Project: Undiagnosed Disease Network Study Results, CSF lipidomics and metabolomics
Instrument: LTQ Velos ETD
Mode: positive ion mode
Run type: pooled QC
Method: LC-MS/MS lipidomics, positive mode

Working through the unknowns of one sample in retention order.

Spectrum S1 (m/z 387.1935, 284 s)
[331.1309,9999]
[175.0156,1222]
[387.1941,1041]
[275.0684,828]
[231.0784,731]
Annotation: Mass differences fit C4H8 to 331.1309. Ranked ion formulas (unconfirmed): C19H32O6P+ 0.57. Assuming C19H32O6P+: fragments: 331.1309 C15H24O6P+, 275.0684 C11H16O6P+, 231.0784 C10H16O4P+, 175.0156 C6H8O4P+. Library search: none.

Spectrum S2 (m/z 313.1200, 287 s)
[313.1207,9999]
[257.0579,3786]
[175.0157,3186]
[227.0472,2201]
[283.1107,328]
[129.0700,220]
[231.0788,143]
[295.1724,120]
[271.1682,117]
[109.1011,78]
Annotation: Mass differences fit C4H8 to 257.0579. Ranked ion formulas (unconfirmed): C15H22O5P+ 0.76; C20H18NaO2+ 0.12. If right, neutral C15H21O5P, [M+H]+. Assuming C15H22O5P+: fragments: 283.1107 C14H20O4P+, 257.0579 C11H14O5P+, 227.0472 C10H12O4P+, 175.0157 C6H8O4P+, 129.0700 C10H9+. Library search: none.

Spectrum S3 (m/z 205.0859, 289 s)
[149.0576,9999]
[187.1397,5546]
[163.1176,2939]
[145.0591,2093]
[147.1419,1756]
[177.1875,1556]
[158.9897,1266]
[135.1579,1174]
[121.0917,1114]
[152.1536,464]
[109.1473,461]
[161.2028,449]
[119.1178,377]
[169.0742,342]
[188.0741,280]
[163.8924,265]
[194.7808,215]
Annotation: The ion is C12H13O3+. This scan alone may not settle the call. Much of the strong signal is not assigned to this ion.

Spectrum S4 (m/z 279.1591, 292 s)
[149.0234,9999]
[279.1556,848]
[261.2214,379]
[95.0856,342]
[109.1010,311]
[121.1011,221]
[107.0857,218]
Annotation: [M+H]+ of C16H22O4; a weak lead is Dibutyl phthalate, CCCCOC(=O)c1ccccc1C(=O)OCCCC or something close to it. (p = 0.51).
Structure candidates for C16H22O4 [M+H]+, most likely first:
Dibutyl phthalate, CCCCOC(=O)c1ccccc1C(=O)OCCCC (0.51)
Diisobutyl phthalate, CC(C)COC(=O)c1ccccc1C(=O)OCC(C)C (0.07)
MEHP, CCCCC(CC)COC(=O)c1ccccc1C(=O)O (0.05)
none of these (0.37)
Peak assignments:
149.0234 C8H5O3+

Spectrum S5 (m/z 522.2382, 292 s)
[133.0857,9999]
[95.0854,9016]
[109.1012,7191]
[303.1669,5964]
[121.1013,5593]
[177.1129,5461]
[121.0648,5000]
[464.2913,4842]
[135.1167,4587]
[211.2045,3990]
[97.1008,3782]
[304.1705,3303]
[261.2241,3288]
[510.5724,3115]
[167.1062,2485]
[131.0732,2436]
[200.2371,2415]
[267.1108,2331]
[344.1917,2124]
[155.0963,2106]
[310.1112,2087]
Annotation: Best ion formula, uncertain: C32H32N3O4+. This scan alone may not settle the call. (p = 0.71).
Peak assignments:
310.1112 C21H14N2O+•
304.1705 C21H22NO+
167.1062 C10H15O2+
135.1167 C10H15+
131.0732 C9H9N+•
121.1013 C9H13+
121.0648 C8H9O+
109.1012 C8H13+
97.1008 C7H13+
95.0854 C7H11+

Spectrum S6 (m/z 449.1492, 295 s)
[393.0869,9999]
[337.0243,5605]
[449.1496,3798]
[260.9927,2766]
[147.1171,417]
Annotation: Mass differences fit C4H8 to 393.0869. Ranked ion formulas (unconfirmed): C19H31O8P2+ 0.44; C24H27NaO5P+ 0.10. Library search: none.

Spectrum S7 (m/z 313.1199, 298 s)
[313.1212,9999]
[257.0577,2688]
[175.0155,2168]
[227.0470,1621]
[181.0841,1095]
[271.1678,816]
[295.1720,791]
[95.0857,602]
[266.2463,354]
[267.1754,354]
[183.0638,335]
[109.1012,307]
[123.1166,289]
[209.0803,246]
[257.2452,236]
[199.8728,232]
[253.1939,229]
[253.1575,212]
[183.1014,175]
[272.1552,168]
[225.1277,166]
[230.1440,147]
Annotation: Mass differences fit C4H8 to 257.0577. Small ions: 123.1166 C9H15+, 109.1012 C8H13+, 95.0857 C7H11+. Ranked ion formulas (unconfirmed): C15H22O5P+ 0.41. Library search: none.

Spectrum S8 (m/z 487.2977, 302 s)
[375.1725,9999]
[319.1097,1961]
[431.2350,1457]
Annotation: Tentatively CC(C)(C)c1cc2c(c(C(C)(C)C)c1)OP(=O)(O)Oc1c(cc(C(C)(C)C)cc1C(C)(C)C)C2 (C29H43O4P, [M+H]+). (p = 0.54).
Structure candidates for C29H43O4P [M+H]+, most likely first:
CC(C)(C)c1cc2c(c(C(C)(C)C)c1)OP(=O)(O)Oc1c(cc(C(C)(C)C)cc1C(C)(C)C)C2 (0.54)
CC(C)(C)c1ccc2c(C(C)(C)C)c1Cc1c(C(C)(C)C)ccc(c1C(C)(C)C)OP(=O)(O)O2 (0.04)
COP1(=O)Oc2c(cc(C(C)(C)C)cc2C(C)(C)C)-c2cc(C(C)(C)C)cc(C(C)(C)C)c2O1 (0.04)
CC(C)(C)c1cc2c(c(C(C)(C)C)c1)Cc1c(cc(C(C)(C)C)cc1C(C)(C)C)OP(=O)(O)O2 (0.04)
none of these (0.34)
Peak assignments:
431.2350 C25H36O4P+
375.1725 C21H28O4P+
319.1097 C17H20O4P+

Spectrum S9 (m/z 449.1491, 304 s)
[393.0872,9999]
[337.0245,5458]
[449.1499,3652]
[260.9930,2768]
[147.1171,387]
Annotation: Mass differences fit C4H8 to 393.0872. Ranked ion formulas (unconfirmed): C19H31O8P2+ 0.45; C24H27NaO5P+ 0.11. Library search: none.

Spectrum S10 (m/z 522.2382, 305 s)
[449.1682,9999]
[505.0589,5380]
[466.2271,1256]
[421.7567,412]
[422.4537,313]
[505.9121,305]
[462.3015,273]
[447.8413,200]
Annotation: Best ion formula, uncertain: C32H32N3O4+. This scan alone may not settle the call. Much of the strong signal is not assigned to this ion.

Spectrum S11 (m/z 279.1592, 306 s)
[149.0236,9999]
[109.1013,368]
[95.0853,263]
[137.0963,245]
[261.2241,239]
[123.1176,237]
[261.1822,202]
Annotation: [M+H]+ of C16H22O4; a weak lead is Dibutyl phthalate, CCCCOC(=O)c1ccccc1C(=O)OCCCC or something close to it. Class: Benzene and substituted derivatives. (p = 0.51).
Structure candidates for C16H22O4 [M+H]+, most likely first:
Dibutyl phthalate, CCCCOC(=O)c1ccccc1C(=O)OCCCC (0.51)
Diisobutyl phthalate, CC(C)COC(=O)c1ccccc1C(=O)OCC(C)C (0.07)
MEHP, CCCCC(CC)COC(=O)c1ccccc1C(=O)O (0.05)
none of these (0.37)
Peak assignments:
149.0236 C8H5O3+

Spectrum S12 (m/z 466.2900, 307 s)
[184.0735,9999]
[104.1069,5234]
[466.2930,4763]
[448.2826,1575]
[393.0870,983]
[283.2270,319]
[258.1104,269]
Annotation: Small ions: 104.1069 C5H14NO+. Commonly read as 104.1069 (choline), though other structures fit. Ranked ion formulas (unconfirmed): C24H40N3O6+ 0.26. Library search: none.

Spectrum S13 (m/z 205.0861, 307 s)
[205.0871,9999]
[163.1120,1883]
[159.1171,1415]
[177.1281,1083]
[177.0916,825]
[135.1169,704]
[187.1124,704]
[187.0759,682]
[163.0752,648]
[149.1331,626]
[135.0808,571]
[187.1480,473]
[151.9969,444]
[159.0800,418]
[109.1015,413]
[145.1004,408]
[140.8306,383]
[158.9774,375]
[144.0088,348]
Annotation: Best ion formula, uncertain: C12H13O3+. This scan alone may not settle the call.

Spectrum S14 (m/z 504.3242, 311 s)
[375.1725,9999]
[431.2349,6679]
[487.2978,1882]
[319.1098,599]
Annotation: Best ion formula, uncertain: C29H47NO4P+. (p = 0.59).
Structure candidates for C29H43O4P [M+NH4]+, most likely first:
CC(C)(C)c1cc2c(c(C(C)(C)C)c1)OP(=O)(O)Oc1c(cc(C(C)(C)C)cc1C(C)(C)C)C2 (0.47)
none of these (0.53)
Peak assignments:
487.2978 C29H44O4P+
431.2349 C25H36O4P+
375.1725 C21H28O4P+
319.1098 C17H20O4P+

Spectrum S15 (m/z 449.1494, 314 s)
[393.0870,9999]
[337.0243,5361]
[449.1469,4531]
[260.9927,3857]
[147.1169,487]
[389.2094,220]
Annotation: Mass differences fit C4H8 to 393.0870. Ranked ion formulas (unconfirmed): C20H25N4O6S+ 0.69. If right, neutral C20H24N4O6S, [M+H]+. Assuming C20H25N4O6S+: fragment formulas: 393.0870 C16H17N4O6S+, 337.0243 C12H9N4O6S+, 260.9927 C6H5N4O6S+, 147.1169 C11H15+. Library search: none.
